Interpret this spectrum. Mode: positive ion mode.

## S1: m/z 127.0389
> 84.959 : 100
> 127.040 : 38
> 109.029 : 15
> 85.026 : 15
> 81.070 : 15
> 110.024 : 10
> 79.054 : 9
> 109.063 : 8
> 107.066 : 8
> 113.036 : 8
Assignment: Ion formula probably C6H7O3+. Much of the strong signal is not assigned to this ion. Retention time: 122 s.

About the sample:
Organism: Homo sapiens
Instrument: maXis
Study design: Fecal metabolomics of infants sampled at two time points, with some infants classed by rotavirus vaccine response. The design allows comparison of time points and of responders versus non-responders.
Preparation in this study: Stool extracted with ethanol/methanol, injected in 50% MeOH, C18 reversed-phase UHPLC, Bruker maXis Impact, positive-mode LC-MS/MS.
Recent antibiotic use: <6 months
Extract: ethanol extraction
Clinical group: rotavirus vaccine non-responder
Material: stool
Dataset: CMI - UVA Fecal Metabolomics 10.11.2018
Tags: CMI, GNPS, Fecal, Metabolomics
